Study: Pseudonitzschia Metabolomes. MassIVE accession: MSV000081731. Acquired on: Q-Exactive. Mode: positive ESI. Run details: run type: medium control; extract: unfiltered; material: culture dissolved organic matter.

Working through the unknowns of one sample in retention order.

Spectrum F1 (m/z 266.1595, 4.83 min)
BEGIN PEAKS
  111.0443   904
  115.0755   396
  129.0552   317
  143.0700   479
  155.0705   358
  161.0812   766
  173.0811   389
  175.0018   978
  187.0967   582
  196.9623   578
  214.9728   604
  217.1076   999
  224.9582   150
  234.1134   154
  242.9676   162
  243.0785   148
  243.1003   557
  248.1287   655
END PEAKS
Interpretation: Fragments with one fitting formula: 161.0812 C7H13O4+, 115.0755 C6H11O2+.

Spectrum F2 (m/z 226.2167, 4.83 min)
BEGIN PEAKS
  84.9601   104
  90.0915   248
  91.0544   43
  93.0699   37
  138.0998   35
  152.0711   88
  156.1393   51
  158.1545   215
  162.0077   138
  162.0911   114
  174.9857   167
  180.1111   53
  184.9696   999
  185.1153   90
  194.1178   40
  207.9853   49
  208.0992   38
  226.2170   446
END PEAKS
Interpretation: Fragments with one fitting formula: 158.1545 C9H20NO+, 90.0915 C4H12NO+.

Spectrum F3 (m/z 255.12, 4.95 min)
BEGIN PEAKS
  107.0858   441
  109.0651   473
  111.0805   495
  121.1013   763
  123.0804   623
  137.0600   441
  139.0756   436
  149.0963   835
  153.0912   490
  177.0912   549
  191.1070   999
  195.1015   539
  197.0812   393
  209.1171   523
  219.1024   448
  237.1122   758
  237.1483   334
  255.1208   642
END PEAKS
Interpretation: Fragments with one fitting formula: 111.0805 C7H11O+.

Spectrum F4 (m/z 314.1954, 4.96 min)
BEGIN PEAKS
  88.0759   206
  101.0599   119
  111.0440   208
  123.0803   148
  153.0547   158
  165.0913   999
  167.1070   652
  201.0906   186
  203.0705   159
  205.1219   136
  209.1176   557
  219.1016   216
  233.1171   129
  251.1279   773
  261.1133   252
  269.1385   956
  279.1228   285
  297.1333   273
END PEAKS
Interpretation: Fragments with one fitting formula: 167.1070 C10H15O2+, 165.0913 C10H13O2+, 153.0547 C8H9O3+, 123.0803 C8H11O+, 111.0440 C6H7O2+, 101.0599 C5H9O2+, 88.0759 C4H10NO+.

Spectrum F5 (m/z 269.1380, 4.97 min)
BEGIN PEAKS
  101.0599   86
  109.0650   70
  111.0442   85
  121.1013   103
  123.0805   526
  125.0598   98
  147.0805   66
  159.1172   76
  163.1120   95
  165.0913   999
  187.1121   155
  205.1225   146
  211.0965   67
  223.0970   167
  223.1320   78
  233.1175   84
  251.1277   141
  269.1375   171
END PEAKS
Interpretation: Fragments with one fitting formula: 165.0913 C10H13O2+, 163.1120 C11H15O+, 159.1172 C12H15+, 125.0598 C7H9O2+, 123.0805 C8H11O+, 121.1013 C9H13+, 111.0442 C6H7O2+, 109.0650 C7H9O+, 101.0599 C5H9O2+.

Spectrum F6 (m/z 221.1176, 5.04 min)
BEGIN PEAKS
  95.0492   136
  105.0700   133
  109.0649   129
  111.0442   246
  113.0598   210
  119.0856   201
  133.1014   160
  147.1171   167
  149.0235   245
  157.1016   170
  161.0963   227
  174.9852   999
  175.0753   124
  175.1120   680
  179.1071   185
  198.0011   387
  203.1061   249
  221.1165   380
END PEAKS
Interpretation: Fragments with one fitting formula: 157.1016 C12H13+, 147.1171 C11H15+, 133.1014 C10H13+, 119.0856 C9H11+, 113.0598 C6H9O2+, 111.0442 C6H7O2+, 109.0649 C7H9O+, 105.0700 C8H9+, 95.0492 C6H7O+.

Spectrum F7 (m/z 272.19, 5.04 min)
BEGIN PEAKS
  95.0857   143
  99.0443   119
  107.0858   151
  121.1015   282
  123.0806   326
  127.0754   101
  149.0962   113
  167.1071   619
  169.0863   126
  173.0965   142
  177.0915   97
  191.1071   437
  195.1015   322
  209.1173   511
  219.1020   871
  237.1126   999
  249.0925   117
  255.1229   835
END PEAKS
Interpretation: Fragments with one fitting formula: 121.1015 C9H13+, 107.0858 C8H11+, 95.0857 C7H11+.

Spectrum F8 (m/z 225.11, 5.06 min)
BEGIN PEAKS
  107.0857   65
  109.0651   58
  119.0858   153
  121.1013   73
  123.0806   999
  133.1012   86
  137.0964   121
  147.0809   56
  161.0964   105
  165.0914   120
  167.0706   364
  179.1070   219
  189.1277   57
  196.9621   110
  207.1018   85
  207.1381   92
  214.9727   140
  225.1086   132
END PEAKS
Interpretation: Fragments with one fitting formula: 167.0706 C9H11O3+.

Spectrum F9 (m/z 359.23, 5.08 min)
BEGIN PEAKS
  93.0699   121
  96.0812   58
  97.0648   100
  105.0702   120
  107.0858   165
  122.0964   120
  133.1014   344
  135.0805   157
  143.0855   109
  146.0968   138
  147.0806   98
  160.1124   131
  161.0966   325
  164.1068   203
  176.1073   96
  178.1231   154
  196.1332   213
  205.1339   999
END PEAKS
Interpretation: Fragments with one fitting formula: 164.1068 C10H14NO+, 160.1124 C11H14N+, 146.0968 C10H12N+, 143.0855 C11H11+, 135.0805 C9H11O+, 133.1014 C10H13+, 122.0964 C8H12N+, 107.0858 C8H11+, 105.0702 C8H9+, 97.0648 C6H9O+, 96.0812 C6H10N+, 93.0699 C7H9+.

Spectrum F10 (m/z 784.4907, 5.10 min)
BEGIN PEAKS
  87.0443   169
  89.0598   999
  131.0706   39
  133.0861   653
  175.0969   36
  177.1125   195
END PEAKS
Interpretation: Fragments with one fitting formula: 133.0861 C6H13O3+, 89.0598 C4H9O2+, 87.0443 C4H7O2+. Possible markers: 133.0861 (polyethylene glycol unit), 89.0598 (polyethylene glycol unit). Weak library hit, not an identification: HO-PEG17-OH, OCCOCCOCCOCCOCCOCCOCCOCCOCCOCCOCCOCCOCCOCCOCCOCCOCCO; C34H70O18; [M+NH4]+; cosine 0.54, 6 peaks.

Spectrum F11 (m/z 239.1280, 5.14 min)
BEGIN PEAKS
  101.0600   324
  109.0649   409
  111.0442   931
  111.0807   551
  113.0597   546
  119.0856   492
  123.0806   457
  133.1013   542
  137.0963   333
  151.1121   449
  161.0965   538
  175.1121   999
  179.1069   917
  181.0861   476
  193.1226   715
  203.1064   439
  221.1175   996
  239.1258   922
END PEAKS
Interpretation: Fragments with one fitting formula: 151.1121 C10H15O+, 137.0963 C9H13O+, 133.1013 C10H13+, 123.0806 C8H11O+, 119.0856 C9H11+, 113.0597 C6H9O2+, 111.0807 C7H11O+, 111.0442 C6H7O2+, 109.0649 C7H9O+, 101.0600 C5H9O2+.

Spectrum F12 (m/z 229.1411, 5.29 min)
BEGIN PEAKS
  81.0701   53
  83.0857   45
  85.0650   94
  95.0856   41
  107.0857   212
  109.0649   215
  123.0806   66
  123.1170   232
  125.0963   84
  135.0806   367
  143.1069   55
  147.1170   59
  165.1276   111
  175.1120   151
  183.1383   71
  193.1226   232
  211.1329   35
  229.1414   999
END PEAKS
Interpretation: Unassigned.

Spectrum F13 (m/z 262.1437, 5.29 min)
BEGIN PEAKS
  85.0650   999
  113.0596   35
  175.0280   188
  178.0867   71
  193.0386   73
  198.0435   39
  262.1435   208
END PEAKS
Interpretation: Fragments with one fitting formula: 85.0650 C5H9O+.

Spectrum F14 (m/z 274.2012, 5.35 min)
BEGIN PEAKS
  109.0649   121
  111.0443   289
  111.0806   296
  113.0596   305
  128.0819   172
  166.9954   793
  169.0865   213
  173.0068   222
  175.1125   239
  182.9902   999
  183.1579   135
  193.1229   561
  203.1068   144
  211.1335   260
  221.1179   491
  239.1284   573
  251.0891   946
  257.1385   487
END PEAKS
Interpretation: Fragments with one fitting formula: 113.0596 C6H9O2+, 111.0806 C7H11O+.

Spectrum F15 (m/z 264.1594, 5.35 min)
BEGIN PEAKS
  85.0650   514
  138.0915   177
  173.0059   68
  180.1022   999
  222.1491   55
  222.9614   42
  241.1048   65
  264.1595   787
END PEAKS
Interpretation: Fragments with one fitting formula: 138.0915 C8H12NO+, 85.0650 C5H9O+.

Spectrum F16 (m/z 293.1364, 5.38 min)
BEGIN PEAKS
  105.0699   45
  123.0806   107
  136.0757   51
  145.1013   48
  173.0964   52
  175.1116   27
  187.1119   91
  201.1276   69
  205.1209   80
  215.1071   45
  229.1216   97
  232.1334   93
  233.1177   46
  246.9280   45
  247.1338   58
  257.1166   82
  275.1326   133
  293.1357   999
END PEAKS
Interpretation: Fragments with one fitting formula: 136.0757 C8H10NO+, 123.0806 C8H11O+, 105.0699 C8H9+. Possible markers: 136.0757 (tyrosine immonium).

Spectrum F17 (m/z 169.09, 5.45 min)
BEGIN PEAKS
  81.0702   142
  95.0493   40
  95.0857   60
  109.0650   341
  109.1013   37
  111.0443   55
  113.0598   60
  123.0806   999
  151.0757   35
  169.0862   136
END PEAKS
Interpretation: Unknown.

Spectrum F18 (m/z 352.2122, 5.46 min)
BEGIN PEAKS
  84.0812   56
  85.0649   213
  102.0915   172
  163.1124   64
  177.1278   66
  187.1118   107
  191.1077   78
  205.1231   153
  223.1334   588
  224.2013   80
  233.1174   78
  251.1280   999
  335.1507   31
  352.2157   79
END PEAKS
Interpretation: Fragments with one fitting formula: 163.1124 C11H15O+, 102.0915 C5H12NO+, 85.0649 C5H9O+, 84.0812 C5H10N+.

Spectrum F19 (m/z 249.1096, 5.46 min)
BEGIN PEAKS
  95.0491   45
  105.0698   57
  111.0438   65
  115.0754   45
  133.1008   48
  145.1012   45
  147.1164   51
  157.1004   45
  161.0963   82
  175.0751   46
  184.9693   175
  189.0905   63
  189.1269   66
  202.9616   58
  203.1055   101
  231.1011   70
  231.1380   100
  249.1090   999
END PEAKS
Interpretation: Fragments with one fitting formula: 115.0754 C6H11O2+, 111.0438 C6H7O2+, 105.0698 C8H9+, 95.0491 C6H7O+.

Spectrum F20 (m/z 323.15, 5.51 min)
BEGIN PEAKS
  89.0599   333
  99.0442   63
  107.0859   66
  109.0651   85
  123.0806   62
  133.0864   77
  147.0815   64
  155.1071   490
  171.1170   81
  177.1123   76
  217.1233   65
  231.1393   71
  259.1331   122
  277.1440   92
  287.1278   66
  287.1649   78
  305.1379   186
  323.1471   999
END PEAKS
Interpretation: Fragments with one fitting formula: 171.1170 C13H15+, 155.1071 C9H15O2+, 133.0864 C6H13O3+, 123.0806 C8H11O+, 109.0651 C7H9O+, 107.0859 C8H11+, 99.0442 C5H7O2+, 89.0599 C4H9O2+. Possible markers: 133.0864 (polyethylene glycol unit), 89.0599 (polyethylene glycol unit).

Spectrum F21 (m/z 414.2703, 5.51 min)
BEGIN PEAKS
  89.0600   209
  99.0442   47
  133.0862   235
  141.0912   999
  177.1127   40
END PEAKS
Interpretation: Fragments with one fitting formula: 141.0912 C8H13O2+, 133.0862 C6H13O3+, 89.0600 C4H9O2+. Possible markers: 133.0862 (polyethylene glycol unit), 89.0600 (polyethylene glycol unit).

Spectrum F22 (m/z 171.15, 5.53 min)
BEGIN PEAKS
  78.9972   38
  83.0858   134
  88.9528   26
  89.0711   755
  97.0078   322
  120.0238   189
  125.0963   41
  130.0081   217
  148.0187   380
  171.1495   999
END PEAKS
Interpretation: Fragments with one fitting formula: 125.0963 C8H13O+, 89.0711 C3H9N2O+, 83.0858 C6H11+.

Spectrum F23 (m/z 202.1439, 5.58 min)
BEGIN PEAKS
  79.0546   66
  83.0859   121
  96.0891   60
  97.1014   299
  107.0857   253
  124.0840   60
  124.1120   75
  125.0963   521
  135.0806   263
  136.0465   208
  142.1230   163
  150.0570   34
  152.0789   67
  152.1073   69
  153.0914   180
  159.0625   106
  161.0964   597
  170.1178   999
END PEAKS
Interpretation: Fragments with one fitting formula: 170.1178 C9H16NO2+, 142.1230 C8H16NO+, 125.0963 C8H13O+, 124.1120 C8H14N+, 97.1014 C7H13+, 83.0859 C6H11+.

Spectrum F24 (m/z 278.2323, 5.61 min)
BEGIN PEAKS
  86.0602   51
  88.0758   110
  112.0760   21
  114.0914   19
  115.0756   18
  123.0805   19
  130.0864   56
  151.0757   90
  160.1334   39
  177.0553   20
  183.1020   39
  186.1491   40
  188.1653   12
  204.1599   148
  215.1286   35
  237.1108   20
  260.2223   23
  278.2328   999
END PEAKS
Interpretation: Fragments with one fitting formula: 160.1334 C8H18NO2+, 88.0758 C4H10NO+.

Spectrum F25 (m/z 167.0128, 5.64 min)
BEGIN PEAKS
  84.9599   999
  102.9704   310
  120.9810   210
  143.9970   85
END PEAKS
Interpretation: Likely inorganic or metal-containing ion. Confidence 0.80.
